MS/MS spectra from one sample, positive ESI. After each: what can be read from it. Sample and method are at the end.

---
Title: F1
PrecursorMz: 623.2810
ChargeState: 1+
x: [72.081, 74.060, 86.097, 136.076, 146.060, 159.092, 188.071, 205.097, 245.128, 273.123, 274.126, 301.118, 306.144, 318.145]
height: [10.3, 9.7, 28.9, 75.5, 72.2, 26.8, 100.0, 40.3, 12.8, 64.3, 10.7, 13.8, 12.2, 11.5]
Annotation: Tentative composition C31H39N6O8+. Confidence 0.76. It comes off at 156 s.
Peak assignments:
- 318.145 C16H20N3O4+
- 306.144 C15H20N3O4+
- 301.118 C16H17N2O4+
- 273.123 C15H17N2O3+
- 245.128 C14H17N2O2+
- 205.097 C11H13N2O2+
- 188.071 C11H10NO2+
- 159.092 C10H11N2+
- 146.060 C9H8NO+
- 136.076 C8H10NO+
- 86.097 C5H12N+
- 74.060 C3H8NO+
- 72.081 C4H10N+

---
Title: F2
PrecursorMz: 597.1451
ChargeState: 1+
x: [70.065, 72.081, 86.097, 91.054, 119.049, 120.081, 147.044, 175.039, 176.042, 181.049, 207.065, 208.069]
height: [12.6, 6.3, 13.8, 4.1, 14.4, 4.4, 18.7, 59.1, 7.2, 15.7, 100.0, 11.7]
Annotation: Fragments with one fitting formula: 86.097 C5H12N+, 72.081 C4H10N+, 70.065 C4H8N+. It comes off at 156 s.

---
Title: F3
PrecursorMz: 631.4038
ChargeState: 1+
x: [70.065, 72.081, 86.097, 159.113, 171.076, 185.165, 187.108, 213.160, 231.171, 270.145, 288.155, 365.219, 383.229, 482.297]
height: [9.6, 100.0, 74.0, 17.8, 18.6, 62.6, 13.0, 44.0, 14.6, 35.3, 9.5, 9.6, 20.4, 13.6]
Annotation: [M+H]+ of C29H54N6O9; a weak lead is CC(C)CC(N)C(=O)NC(C(=O)NC(C(=O)NC(C(=O)NC(CO)C(=O)NC(CC(C)C)C(=O)O)C(C)C)C(C)O)C(C)C or something close to it. Confidence 0.51. It comes off at 157 s.
Peak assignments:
- 482.297 C23H40N5O6+
- 288.155 C12H22N3O5+
- 270.145 C12H20N3O4+
- 231.171 C11H23N2O3+
- 213.160 C11H21N2O2+
- 187.108 C8H15N2O3+
- 185.165 C10H21N2O+
- 171.076 C7H11N2O3+
- 159.113 C7H15N2O2+
- 86.097 C5H12N+
- 72.081 C4H10N+
- 70.065 C4H8N+

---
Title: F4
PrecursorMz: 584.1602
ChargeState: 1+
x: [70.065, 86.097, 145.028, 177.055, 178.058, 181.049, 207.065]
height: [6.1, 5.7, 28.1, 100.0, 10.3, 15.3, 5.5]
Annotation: Tentative composition C25H30NO15+. Confidence 0.87. It comes off at 157 s.
Chance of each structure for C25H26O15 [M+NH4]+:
- 0.09 COc1cc(C=CC(=O)OC(C(=O)O)C(O)C(O)C(OC(=O)c2cc(OC)c(O)c(OC)c2)C(=O)O)ccc1O (in silico)
- 0.04 COc1cc(C=CC(=O)OC(C(O)C(=O)O)C(O)C(OC(=O)c2cc(OC)c(O)c(OC)c2)C(=O)O)ccc1O (in silico)
- 0.87 not listed
Peak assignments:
- 207.065 C11H11O4+
- 181.049 C9H9O4+
- 177.055 C10H9O3+
- 145.028 C9H5O2+

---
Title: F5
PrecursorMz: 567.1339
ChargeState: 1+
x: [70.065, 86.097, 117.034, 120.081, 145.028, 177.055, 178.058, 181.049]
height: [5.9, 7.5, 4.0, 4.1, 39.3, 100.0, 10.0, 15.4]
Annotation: Tentative composition C25H27O15+. Confidence 0.66. It comes off at 157 s.
Chance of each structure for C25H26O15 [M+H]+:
- 0.13 COc1cc(C=CC(=O)OC(C(=O)O)C(O)C(O)C(OC(=O)c2cc(OC)c(O)c(OC)c2)C(=O)O)ccc1O (in silico)
- 0.87 not listed
Peak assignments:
- 181.049 C9H9O4+
- 177.055 C10H9O3+
- 145.028 C9H5O2+
- 117.034 C8H5O+

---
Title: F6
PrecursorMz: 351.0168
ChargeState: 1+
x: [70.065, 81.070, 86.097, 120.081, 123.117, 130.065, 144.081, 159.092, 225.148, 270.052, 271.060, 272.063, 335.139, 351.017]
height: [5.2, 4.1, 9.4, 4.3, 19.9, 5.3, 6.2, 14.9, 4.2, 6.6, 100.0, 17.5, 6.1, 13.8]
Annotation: Losses from the precursor: SO3 to 271.060. Fragments with one fitting formula: 144.081 C10H10N+, 130.065 C9H8N+, 123.117 C9H15+, 86.097 C5H12N+, 70.065 C4H8N+. It comes off at 157 s.

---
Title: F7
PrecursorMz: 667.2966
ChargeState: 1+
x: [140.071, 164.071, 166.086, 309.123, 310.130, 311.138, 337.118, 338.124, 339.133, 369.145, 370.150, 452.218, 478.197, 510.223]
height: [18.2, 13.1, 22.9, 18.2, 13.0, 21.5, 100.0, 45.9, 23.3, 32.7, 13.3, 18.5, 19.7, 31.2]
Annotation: Likely formula C34H42N4O10 ([M+H]+, ion C34H43N4O10+). Confidence 0.70. It comes off at 157 s.
Peak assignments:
- 510.223 C27H32N3O7+
- 478.197 C26H28N3O6+
- 452.218 C25H30N3O5+
- 369.145 C20H21N2O5+
- 339.133 C19H19N2O4+
- 337.118 C19H17N2O4+
- 311.138 C18H19N2O3+
- 310.130 C15H20NO6+
- 309.123 C18H17N2O3+
- 166.086 C9H12NO2+
- 164.071 C9H10NO2+
- 140.071 C7H10NO2+

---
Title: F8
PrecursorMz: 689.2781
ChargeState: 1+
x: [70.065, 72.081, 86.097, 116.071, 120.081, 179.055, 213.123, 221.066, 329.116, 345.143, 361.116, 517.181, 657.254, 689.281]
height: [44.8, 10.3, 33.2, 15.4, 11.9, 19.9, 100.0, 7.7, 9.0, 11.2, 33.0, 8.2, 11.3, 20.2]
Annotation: Tentative composition C34H42N4NaO10+. This ion alone may not settle the call. Confidence 0.71. It comes off at 158 s.
Peak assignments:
- 689.281 C34H42N4NaO10+ precursor
- 657.254 C33H38N4NaO9+ (CH4O lost)
- 345.143 C16H22N2NaO5+
- 213.123 C10H17N2O3+
- 120.081 C8H10N+
- 116.071 C5H10NO2+
- 86.097 C5H12N+
- 72.081 C4H10N+
- 70.065 C4H8N+

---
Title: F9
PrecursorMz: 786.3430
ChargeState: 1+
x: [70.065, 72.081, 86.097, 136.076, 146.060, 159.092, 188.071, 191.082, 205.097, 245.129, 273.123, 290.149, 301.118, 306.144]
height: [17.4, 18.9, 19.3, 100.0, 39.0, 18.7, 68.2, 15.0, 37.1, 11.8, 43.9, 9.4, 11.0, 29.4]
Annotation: Fragments with one fitting formula: 159.092 C10H11N2+, 86.097 C5H12N+, 72.081 C4H10N+, 70.065 C4H8N+. Possible markers: 159.092 (tryptophan immonium), 86.097 (leucine or isoleucine immonium), 70.065 (proline immonium). It comes off at 158 s.

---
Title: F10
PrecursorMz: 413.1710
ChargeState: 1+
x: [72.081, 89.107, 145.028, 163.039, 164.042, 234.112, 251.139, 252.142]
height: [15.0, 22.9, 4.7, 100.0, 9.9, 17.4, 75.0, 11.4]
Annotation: [M+H]+ of C22H24N2O6; best candidate, uncertain: Dicaffeoylputrescine, O=C(C=Cc1ccc(O)c(O)c1)NCCCCNC(=O)C=Cc1ccc(O)c(O)c1. Class: Cinnamic acids and derivatives. Confidence 0.65. It comes off at 158 s.
Chance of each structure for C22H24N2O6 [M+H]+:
- 0.65 Dicaffeoylputrescine, O=C(C=Cc1ccc(O)c(O)c1)NCCCCNC(=O)C=Cc1ccc(O)c(O)c1
- 0.35 not listed
Peak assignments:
- 251.139 C13H19N2O3+
- 234.112 C13H16NO3+
- 163.039 C9H7O3+
- 145.028 C9H5O2+
- 89.107 C4H13N2+
- 72.081 C4H10N+

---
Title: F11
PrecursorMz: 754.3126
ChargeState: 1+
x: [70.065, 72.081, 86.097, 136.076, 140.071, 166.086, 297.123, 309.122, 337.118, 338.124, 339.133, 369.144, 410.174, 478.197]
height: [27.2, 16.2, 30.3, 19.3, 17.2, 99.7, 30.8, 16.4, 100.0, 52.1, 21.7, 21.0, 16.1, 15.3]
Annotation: Fragments with one fitting formula: 140.071 C7H10NO2+, 86.097 C5H12N+, 72.081 C4H10N+, 70.065 C4H8N+. Possible markers: 86.097 (leucine or isoleucine immonium), 70.065 (proline immonium). It comes off at 158 s.

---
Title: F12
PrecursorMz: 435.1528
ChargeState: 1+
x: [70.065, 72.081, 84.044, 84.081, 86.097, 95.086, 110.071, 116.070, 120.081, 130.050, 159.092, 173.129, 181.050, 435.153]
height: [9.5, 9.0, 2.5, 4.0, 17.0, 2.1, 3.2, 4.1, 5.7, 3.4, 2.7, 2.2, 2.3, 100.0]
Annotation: [M+Na]+ of C22H24N2O6; best candidate, uncertain: Dicaffeoylputrescine, O=C(C=Cc1ccc(O)c(O)c1)NCCCCNC(=O)C=Cc1ccc(O)c(O)c1. This ion alone may not settle the call. Confidence 0.59. It comes off at 159 s.
Peak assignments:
- 435.153 C22H24N2NaO6+ precursor
- 181.050 C9H9O4+
- 173.129 C8H17N2O2+
- 159.092 C10H11N2+
- 130.050 C5H8NO3+
- 120.081 C8H10N+
- 116.070 C5H10NO2+
- 95.086 C7H11+
- 86.097 C5H12N+
- 84.081 C5H10N+
- 84.044 C4H6NO+
- 72.081 C4H10N+
- 70.065 C4H8N+

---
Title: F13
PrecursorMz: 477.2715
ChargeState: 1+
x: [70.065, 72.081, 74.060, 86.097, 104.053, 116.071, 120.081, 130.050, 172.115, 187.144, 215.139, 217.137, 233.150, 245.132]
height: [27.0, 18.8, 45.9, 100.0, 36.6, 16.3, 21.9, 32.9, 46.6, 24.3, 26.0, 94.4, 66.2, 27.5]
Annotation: [M+H]+ of C21H40N4O6S; a weak lead is CCC(C)C(NC(=O)C(N)CCSC)C(=O)NC(C(=O)NC(CC(C)C)C(=O)O)C(C)O or something close to it. Confidence 0.52. It comes off at 159 s.
Peak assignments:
- 233.150 C10H21N2O4+
- 217.137 C10H21N2OS+
- 215.139 C10H19N2O3+
- 187.144 C9H19N2O2+
- 172.115 C9H18NS+
- 130.050 C5H8NO3+
- 120.081 C8H10N+
- 116.071 C5H10NO2+
- 104.053 C4H10NS+
- 86.097 C5H12N+
- 74.060 C3H8NO+
- 72.081 C4H10N+
- 70.065 C4H8N+

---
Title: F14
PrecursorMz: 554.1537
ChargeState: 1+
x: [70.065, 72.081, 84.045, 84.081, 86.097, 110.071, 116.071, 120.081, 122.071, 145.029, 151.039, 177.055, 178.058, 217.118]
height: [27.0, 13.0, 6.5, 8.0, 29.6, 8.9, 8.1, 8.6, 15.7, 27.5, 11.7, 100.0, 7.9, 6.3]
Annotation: Tentative composition C24H28NO14+. Confidence 0.82. It comes off at 160 s.
Peak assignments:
- 177.055 C10H9O3+
- 151.039 C8H7O3+
- 145.029 C9H5O2+

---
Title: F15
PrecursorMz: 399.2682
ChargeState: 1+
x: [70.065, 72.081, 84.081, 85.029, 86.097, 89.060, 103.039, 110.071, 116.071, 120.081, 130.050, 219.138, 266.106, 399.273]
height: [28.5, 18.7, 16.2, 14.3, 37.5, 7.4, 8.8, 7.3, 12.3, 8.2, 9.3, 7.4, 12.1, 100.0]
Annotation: Fragments with one fitting formula: 130.050 C5H8NO3+, 120.081 C8H10N+, 116.071 C5H10NO2+, 110.071 C5H8N3+, 103.039 C4H7O3+, 89.060 C4H9O2+, 86.097 C5H12N+, 85.029 C4H5O2+, 84.081 C5H10N+, 72.081 C4H10N+, 70.065 C4H8N+. Possible markers: 120.081 (phenylalanine immonium), 110.071 (histidine immonium), 89.060 (polyethylene glycol unit). It comes off at 160 s.

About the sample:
Organism or sample type: Mus musculus
MS platform: Q Exactive
Study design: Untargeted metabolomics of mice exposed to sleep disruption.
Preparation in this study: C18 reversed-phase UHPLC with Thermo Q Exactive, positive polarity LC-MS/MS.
Strain: C57BL/6N
Treatment: sleep disruption (group not specified)
Method: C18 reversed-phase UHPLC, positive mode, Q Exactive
Project: ONR MouseStudy
